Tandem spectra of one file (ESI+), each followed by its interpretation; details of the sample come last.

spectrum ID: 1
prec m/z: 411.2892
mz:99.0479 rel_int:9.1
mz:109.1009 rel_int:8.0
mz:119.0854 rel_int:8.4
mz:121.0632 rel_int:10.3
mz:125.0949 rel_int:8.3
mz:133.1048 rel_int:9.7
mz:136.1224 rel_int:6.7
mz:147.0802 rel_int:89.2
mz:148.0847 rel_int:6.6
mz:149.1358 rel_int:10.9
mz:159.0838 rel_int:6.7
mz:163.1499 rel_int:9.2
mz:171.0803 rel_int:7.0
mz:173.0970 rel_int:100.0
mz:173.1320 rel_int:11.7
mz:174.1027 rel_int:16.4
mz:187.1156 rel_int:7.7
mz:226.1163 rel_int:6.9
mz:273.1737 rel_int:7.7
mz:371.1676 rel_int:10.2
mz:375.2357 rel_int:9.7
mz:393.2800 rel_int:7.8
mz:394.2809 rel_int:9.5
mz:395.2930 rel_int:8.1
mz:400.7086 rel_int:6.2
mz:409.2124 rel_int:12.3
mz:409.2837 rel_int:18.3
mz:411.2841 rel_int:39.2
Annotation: C27H39O3+; most likely C27H38O3 as [M+H]+. No structure assigned. tR 332 s.

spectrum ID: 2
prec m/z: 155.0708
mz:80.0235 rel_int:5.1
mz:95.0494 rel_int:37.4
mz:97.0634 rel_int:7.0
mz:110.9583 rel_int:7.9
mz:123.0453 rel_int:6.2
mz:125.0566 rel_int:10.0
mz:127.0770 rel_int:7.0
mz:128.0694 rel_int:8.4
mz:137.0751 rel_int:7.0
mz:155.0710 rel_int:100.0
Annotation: Best ion formula, uncertain: C8H11O3+. tR 338 s.

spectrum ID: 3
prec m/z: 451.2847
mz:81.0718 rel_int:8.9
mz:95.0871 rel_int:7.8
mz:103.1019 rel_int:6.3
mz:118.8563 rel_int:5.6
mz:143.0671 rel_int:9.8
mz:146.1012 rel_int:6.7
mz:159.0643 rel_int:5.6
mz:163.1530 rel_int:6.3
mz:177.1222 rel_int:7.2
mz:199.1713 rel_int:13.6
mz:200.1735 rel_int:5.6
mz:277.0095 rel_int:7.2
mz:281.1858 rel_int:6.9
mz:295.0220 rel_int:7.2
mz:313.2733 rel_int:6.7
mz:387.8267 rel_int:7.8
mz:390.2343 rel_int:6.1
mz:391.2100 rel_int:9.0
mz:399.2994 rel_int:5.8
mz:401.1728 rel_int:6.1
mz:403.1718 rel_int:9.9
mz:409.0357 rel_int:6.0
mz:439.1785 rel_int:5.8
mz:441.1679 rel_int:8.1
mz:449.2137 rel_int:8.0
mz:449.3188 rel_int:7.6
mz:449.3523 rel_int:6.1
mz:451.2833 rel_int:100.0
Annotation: Best ion formula, uncertain: C27H40NaO4+. Another ion of the same compound would help confirm this. tR 338 s.

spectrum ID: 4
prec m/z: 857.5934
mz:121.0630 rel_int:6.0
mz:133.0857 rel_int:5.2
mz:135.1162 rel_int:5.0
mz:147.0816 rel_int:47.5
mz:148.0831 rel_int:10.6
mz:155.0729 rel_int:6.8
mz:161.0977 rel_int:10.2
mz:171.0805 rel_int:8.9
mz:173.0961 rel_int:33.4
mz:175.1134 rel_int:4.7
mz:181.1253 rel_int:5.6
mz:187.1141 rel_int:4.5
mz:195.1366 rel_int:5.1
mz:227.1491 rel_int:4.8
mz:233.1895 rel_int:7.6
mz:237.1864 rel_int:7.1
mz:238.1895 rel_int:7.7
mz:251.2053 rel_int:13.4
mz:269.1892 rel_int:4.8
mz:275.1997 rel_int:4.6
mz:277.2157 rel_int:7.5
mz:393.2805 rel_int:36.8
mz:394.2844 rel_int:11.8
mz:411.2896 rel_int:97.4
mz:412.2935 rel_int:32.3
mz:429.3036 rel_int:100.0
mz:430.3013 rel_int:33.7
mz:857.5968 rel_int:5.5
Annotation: Best ion formula, uncertain: C54H81O8+. Another ion of the same compound would help confirm this. tR 339 s.

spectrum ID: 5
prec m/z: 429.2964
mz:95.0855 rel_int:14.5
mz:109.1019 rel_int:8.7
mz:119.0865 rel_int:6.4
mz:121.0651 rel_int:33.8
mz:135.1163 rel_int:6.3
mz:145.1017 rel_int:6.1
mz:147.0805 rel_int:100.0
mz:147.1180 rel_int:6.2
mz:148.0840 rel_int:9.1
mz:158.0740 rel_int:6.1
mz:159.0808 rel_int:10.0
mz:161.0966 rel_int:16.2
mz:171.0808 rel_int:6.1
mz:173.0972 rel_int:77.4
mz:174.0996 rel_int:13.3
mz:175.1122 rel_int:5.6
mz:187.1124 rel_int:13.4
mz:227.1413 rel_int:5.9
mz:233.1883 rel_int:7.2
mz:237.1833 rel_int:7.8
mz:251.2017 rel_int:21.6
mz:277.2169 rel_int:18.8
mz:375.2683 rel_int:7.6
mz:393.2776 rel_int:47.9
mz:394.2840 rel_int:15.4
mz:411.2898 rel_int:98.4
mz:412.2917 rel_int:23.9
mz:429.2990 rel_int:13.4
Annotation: Low-mass fragments fit 145.1017 C11H13+, 135.1163 C10H15+, 121.0651 C8H9O+, 109.1019 C8H13+, 95.0855 C7H11+. Formula: undetermined. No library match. tR 340 s.

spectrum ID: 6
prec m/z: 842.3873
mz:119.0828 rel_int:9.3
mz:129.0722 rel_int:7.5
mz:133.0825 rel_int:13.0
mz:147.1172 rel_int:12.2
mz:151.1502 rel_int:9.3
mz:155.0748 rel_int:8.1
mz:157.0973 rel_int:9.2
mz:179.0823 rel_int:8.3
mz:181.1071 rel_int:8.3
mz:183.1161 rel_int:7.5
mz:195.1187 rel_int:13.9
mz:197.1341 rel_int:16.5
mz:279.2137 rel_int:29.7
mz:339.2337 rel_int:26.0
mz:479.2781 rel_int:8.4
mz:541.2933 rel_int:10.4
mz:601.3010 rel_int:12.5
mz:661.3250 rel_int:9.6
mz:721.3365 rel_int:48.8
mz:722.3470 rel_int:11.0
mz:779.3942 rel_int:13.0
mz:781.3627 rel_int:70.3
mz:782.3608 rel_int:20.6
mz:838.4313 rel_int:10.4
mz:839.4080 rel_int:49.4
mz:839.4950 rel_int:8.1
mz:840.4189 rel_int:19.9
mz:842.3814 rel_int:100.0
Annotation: Best ion formula, uncertain: C41H54N8NaO10+. The selected precursor is its M+1 isotope peak. tR 360 s.

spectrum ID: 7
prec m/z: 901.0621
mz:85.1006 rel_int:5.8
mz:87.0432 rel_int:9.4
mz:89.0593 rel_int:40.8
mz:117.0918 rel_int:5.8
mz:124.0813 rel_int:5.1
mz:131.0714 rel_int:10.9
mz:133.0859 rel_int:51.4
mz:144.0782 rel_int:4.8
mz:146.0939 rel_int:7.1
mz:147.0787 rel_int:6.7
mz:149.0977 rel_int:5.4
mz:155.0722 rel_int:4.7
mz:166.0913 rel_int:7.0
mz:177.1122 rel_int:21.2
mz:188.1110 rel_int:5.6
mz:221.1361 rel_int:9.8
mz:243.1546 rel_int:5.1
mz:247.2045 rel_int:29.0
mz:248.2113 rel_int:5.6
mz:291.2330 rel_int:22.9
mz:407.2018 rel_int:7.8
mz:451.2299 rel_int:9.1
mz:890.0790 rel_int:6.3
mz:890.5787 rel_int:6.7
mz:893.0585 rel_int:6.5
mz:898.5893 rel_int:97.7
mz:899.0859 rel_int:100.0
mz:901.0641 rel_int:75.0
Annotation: Low-mass fragments fit 89.0593 C4H9O2+, 87.0432 C4H7O2+, 85.1006 C6H13+. Formula: undetermined. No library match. tR 368 s.

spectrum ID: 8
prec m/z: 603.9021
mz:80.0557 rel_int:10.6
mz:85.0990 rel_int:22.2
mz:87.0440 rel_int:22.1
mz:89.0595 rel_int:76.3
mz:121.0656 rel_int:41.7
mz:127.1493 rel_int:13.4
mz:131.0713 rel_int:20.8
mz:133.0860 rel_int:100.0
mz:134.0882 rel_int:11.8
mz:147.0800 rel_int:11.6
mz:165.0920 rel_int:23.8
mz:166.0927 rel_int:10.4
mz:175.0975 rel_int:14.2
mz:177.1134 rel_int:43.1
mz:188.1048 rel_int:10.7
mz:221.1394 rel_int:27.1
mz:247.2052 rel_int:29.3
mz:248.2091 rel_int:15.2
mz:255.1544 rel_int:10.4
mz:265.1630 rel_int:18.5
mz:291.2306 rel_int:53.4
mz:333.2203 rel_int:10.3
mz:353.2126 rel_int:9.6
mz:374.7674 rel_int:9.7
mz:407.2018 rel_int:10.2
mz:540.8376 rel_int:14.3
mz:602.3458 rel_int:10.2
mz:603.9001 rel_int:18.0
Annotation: Low-mass fragments fit 89.0595 C4H9O2+, 87.0440 C4H7O2+. Formula: undetermined. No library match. tR 375 s.

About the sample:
Species: Homo sapiens
Mass spectrometer: maXis
Preparation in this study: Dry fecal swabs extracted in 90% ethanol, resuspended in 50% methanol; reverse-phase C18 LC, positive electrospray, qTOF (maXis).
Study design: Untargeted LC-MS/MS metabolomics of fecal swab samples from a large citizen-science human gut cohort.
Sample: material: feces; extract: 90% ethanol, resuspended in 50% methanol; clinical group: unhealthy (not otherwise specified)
Study: AmericanGut3K dataset
Tags: Fecal
Accession: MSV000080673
